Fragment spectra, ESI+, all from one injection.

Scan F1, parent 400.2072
86.096   17 [C5H12N+], 102.056   8, 110.072   9, 115.083   6, 116.070   8 [C5H10NO2+], 129.102   14 [C6H13N2O+], 141.097   5, 143.118   15 [C7H15N2O+], 144.064   6 [C6H10NO3+], 145.095   8, 156.075   9 [C6H10N3O2+], 157.133   13 [C8H17N2O+], 169.099   6, 171.111   6, 173.094   8, 175.120   6, 184.095   5 [C9H14NO3+], 185.060   5, 185.091   10 [C8H13N2O3+], 185.164   8 [C10H21N2O+], 186.122   8 [C8H16N3O2+], 187.069   8 [C7H11N2O4+], 187.107   30 [C8H15N2O3+], 187.143   7 [C9H19N2O2+], 195.074   5, 196.061   6, 197.128   8 [C10H17N2O2+], 201.124   7, 212.099   6, 213.089   6 [C14H13O2+], 213.122   13 [C10H17N2O3+], 215.136   9, 217.117   100 [C9H17N2O4+], 218.121   6, 243.112   7, 272.126   6 [C16H18NO3+]
Ion formula probably C18H30N3O7+. This spectrum alone may not be enough to confirm it. Confidence 0.67. RT = 159 s

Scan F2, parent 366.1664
84.045   3, 84.080   6 [C5H10N+], 85.029   4, 86.098   9, 102.053   7 [C4H8NO2+], 103.054   5 [C8H7+], 110.071   7, 112.081   4, 118.067   4, 119.053   4, 120.081   100 [C8H10N+], 121.083   11, 122.069   3, 129.045   3, 129.100   3, 130.086   12 [C6H12NO2+], 136.076   4, 140.071   6 [C7H10NO2+], 141.101   4, 142.065   4, 143.080   4, 146.058   3, 155.084   5 [C12H11+], 156.078   4, 157.099   7, 159.113   4, 163.094   4, 167.120   3, 168.083   3, 169.062   5 [C10H10NaO+], 175.112   6, 178.062   3, 185.095   5 [C13H13O+], 186.091   5 [C12H12NO+], 212.113   3, 313.141   3
Ion formula probably C20H25NNaO4+. Confidence 0.52. RT = 165 s

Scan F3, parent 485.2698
102.056   14, 129.064   16, 130.051   22 [C8H6N2+•], 131.117   17 [C6H15N2O+], 136.076   11, 143.119   11, 146.092   13 [C5H12N3O2+], 147.076   54 [C5H11N2O3+], 155.083   12, 157.133   21 [C8H17N2O+], 167.085   13 [C13H11+], 182.129   11, 183.113   18, 185.129   30, 187.107   100 [C8H15N2O3+], 188.107   14, 195.076   18 [C9H11N2O3+], 197.126   14, 200.136   13, 211.115   11, 213.086   12 [C9H13N2O4+], 215.114   13 [C8H15N4O3+], 215.141   14 [C13H17N3+•], 225.088   21 [C11H9N6+], 226.118   14 [C12H18O4+•], 229.153   36 [C11H21N2O3+], 230.155   11, 239.112   17, 242.147   24 [C9H18N6O2+•], 245.112   12 [C10H17N2O5+], 246.141   13, 261.121   17 [C12H15N5O2+•], 267.095   28, 268.102   13 [C10H14N5O4+], 284.124   13 [C14H20O6+•], 364.200   19
Ion formula probably C21H37N6O7+. This ion alone may not settle the call. Confidence 0.51. RT = 157 s

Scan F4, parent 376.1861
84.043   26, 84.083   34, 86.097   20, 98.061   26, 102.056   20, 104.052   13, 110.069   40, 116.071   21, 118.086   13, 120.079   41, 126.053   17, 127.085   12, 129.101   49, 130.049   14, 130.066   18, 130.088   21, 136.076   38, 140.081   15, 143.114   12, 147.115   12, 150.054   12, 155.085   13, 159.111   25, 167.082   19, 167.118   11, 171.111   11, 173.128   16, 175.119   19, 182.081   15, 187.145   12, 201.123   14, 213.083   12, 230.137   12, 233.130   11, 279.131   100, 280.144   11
By mass alone: 173.128 C8H17N2O2+, 155.085 C12H11+, 147.115 C11H15+, 140.081 C6H10N3O+, 136.076 C8H10NO+, 130.049 C5H8NO3+, 118.086 C5H12NO2+. Commonly read as 136.076 (tyrosine immonium), though other structures fit. No formula scored well. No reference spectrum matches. RT = 157 s

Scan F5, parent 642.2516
88.038   9 [C3H6NO2+], 101.072   7, 110.069   17, 120.082   7, 136.074   10, 156.076   100 [C6H10N3O2+], 157.084   9 [C8H13O3+], 169.098   8, 173.093   7, 185.092   11, 187.104   12, 199.106   8 [C9H15N2O3+], 201.125   8, 205.058   7, 207.123   15 [C10H15N4O+], 213.084   9, 215.137   11 [C10H19N2O3+], 231.095   8, 231.135   10, 235.118   59 [C11H15N4O2+], 237.121   7, 238.111   7, 244.098   9, 244.128   10 [C10H18N3O4+], 247.111   17 [C18H15O+], 253.094   7, 253.129   97 [C11H17N4O3+], 254.136   17 [C13H20NO4+], 258.105   8, 267.135   9, 270.146   7 [C13H16N7+], 275.101   10 [C14H15N2O4+], 279.132   7 [C14H19N2O4+], 325.186   7, 436.181   8 [C19H26N5O7+], 642.255   23 [C29H36N7O10+ (precursor)]
Ion C29H36N7O10+, likely [M+H]+ of C29H35N7O10; structure open. A better scan would help confirm this. Confidence 0.82. RT = 164 s.
Ranked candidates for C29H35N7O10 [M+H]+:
O=C(O)CC(NC(=O)C(Cc1ccc(O)cc1)NC(=O)C1CCC(=O)N1)C(=O)N1CCCC1C(=O)NC(Cc1cnc[nH]1)C(=O)O (in silico) (18%)
something else (82%)

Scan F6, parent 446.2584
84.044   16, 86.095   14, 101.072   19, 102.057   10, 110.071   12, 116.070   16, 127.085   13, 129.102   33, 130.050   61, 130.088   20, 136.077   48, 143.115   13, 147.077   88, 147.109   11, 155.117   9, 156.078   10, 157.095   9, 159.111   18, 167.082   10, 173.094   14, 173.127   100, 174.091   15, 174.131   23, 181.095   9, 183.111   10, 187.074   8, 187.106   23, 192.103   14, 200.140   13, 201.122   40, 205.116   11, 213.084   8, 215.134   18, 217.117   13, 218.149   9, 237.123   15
By mass alone: 155.117 C8H15N2O+, 130.050 C5H8NO3+, 129.102 C6H13N2O+, 116.070 C5H10NO2+, 110.071 C5H8N3+, 84.044 C4H6NO+. Commonly read as 84.044 (glutamate or glutamine fragment), though other structures fit. No formula scored well. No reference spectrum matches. RT = 159 s

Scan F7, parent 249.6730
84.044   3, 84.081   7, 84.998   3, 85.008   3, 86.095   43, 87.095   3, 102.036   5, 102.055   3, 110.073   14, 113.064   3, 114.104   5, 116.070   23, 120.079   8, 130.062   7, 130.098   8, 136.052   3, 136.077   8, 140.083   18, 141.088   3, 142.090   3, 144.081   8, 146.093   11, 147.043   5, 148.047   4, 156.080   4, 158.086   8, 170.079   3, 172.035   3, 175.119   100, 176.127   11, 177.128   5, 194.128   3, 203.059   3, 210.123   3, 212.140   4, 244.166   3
No formula scored well. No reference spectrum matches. RT = 153 s

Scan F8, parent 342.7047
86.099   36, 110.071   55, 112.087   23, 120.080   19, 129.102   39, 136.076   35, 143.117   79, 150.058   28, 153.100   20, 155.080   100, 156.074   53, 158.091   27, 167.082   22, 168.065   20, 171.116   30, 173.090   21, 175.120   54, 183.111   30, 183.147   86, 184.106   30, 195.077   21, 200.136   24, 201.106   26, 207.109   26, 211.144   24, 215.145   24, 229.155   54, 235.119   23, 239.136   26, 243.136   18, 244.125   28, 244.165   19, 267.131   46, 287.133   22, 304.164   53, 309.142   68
By mass alone: 129.102 C6H13N2O+, 120.080 C8H10N+, 110.071 C5H8N3+. Commonly read as 120.080 (phenylalanine immonium), 110.071 (histidine immonium), though other structures fit. No formula scored well. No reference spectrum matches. RT = 157 s

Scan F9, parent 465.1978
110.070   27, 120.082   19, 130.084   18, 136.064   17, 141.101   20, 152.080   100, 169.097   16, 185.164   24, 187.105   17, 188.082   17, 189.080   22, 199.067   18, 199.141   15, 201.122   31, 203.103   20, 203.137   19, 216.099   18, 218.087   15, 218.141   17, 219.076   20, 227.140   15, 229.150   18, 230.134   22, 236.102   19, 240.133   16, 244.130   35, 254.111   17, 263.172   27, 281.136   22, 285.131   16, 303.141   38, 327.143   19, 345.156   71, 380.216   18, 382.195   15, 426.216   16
By mass alone: 169.097 C8H13N2O2+, 110.070 C5H8N3+. Commonly read as 110.070 (histidine immonium), though other structures fit. No formula scored well. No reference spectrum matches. RT = 151 s

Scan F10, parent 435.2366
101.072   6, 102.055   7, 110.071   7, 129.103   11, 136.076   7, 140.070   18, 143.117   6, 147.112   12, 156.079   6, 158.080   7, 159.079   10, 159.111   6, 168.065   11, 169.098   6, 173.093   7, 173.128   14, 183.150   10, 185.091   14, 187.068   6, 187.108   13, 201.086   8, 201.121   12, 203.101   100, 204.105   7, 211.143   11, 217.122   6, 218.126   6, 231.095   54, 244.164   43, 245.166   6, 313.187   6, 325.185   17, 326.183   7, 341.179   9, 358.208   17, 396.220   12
Probably not a sample metabolite as such: magnesium adduct ion, MgC15H38N3O8Na+. Confidence 0.59. RT = 161 s

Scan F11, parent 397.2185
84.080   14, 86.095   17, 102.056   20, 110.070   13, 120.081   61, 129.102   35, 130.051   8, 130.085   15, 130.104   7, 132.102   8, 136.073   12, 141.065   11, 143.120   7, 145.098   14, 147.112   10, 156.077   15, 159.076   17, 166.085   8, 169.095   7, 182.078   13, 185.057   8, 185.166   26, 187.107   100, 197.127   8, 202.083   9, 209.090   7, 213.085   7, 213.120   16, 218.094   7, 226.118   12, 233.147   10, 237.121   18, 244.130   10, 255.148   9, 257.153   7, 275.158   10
By mass alone: 159.076 C6H11N2O3+, 147.112 C6H15N2O2+, 141.065 C6H9N2O2+, 132.102 C6H14NO2+, 120.081 C8H10N+, 84.080 C5H10N+. Commonly read as 120.081 (phenylalanine immonium), though other structures fit. No formula scored well. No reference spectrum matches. RT = 157 s

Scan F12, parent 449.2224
84.079   13, 86.096   32 [C5H12N+], 101.071   11, 102.055   19 [C4H8NO2+], 116.070   23 [C5H10NO2+], 120.079   11, 129.103   41, 130.050   10 [C5H8NO3+], 130.085   21 [C6H12NO2+], 136.075   100 [C8H10NO+], 147.077   21, 147.115   20, 150.092   11, 157.095   10, 159.077   13 [C9H9N3+•], 171.075   18 [C7H11N2O3+], 173.087   12, 173.129   39, 174.090   12 [C11H12NO+], 182.078   17, 187.073   30 [C10H9N3O+•], 187.106   19 [C8H15N2O3+], 192.102   25 [C11H14NO2+], 197.130   14, 198.117   12, 201.126   17 [C14H17O+], 203.107   11, 215.138   14 [C10H19N2O3+], 216.122   11 [C10H18NO4+], 218.147   13, 229.117   10 [C10H17N2O4+], 237.122   57 [C12H17N2O3+], 243.134   12 [C11H19N2O4+], 268.129   11 [C12H18N3O4+], 286.138   10 [C12H20N3O5+], 293.118   10
Ion C18H33N4O9+, likely [M+H]+ of C18H32N4O9; structure open. A better scan would help confirm this. Confidence 0.80. RT = 158 s.
Ranked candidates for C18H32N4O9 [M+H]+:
CC(C)CC(NC(=O)C(CCC(=O)O)NC(=O)C(NC(=O)C(N)CO)C(C)O)C(=O)O (in silico) (8%)
CCC(C)C(NC(=O)C(CCC(=O)O)NC(=O)C(NC(=O)C(N)CO)C(C)O)C(=O)O (in silico) (3%)
something else (89%)

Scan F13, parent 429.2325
84.043   12 [C4H6NO+], 84.079   13, 86.096   22 [C5H12N+], 101.073   14, 110.072   22, 120.081   27, 129.102   11 [C6H13N2O+], 130.047   18, 130.061   13 [C4H8N3O2+], 136.077   13, 141.106   22, 154.099   14, 155.084   20 [C12H11+], 156.080   14 [C11H10N+], 164.108   16, 169.097   13, 169.132   18 [C9H17N2O+], 171.112   18 [C8H15N2O2+], 182.099   18, 183.111   20 [C9H15N2O2+], 183.149   13 [C10H19N2O+], 185.094   20, 187.070   19 [C7H11N2O4+], 187.104   29, 187.143   72 [C9H19N2O2+], 198.090   15 [C13H12NO+], 199.109   23 [C12H13N3+•], 200.133   29, 201.087   12 [C8H13N2O4+], 201.123   11 [C9H17N2O3+], 203.102   12 [C8H15N2O4+], 215.138   76 [C10H19N2O3+], 217.118   100 [C9H17N2O4+], 218.118   12, 229.152   41, 264.127   11
Ion formula probably C19H33N4O7+. A better scan would help confirm this. Confidence 0.74. RT = 162 s

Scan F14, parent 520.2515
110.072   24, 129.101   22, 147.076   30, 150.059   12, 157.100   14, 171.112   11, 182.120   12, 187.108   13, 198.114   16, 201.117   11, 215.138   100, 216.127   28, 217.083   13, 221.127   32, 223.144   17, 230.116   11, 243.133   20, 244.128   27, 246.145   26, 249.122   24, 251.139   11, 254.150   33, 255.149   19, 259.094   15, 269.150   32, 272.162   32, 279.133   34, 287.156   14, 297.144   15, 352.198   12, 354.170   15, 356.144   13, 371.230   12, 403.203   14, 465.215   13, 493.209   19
By mass alone: 171.112 C8H15N2O2+, 157.100 C12H13+, 147.076 C5H11N2O3+, 129.101 C6H13N2O+. No formula scored well. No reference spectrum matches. RT = 164 s

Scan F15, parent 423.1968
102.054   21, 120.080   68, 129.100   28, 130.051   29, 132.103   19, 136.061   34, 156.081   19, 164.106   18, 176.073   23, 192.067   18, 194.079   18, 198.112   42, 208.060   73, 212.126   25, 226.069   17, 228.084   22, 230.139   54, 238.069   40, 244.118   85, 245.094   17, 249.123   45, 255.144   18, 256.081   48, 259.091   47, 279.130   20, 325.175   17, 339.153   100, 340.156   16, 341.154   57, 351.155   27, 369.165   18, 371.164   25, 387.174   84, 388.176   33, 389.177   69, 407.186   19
Neutral losses: 2 H2O to 387.174, 3 H2O to 369.165. By mass alone: 136.061 C5H6N5+, 120.080 C8H10N+. Commonly read as 136.061 (protonated adenine), 120.080 (phenylalanine immonium), though other structures fit. Formula candidates: C18H27N6O6+ (76% of fragment height). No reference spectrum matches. RT = 153 s

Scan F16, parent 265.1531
82.068   4, 84.081   6, 86.095   5 [C5H12N+], 91.046   5, 93.073   7, 93.100   4, 95.062   6, 99.052   4, 100.073   5, 103.029   6, 103.054   69 [C8H7+], 104.056   7, 108.078   4, 109.044   4, 109.061   3, 110.026   5, 110.073   6, 112.040   6, 115.051   4, 116.072   6, 118.064   4, 119.054   6, 120.080   100 [C8H10N+], 121.084   11, 131.077   4, 142.078   4, 142.097   4, 151.068   4, 167.093   4, 170.060   4, 171.111   4, 173.132   4, 195.115   4, 196.057   4, 211.984   4, 254.077   4
Ion C14H21N2O3+, likely [M+H]+ of C14H20N2O3; structure open. A better scan would help confirm this. Confidence 0.80. RT = 161 s

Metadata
Organism or sample type: Mus musculus
Instrument: maXis
Material: duodenum
Extract: methanol-water (7:3)
Treatment: gavage of Glycocholic acid
Background: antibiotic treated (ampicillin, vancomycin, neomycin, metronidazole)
Health: healthy
Method: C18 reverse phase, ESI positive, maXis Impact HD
Dataset: Antibiotic Mice All Tissue
Tags: Antibiotics, Bile Acids, Mice tissue
Accession: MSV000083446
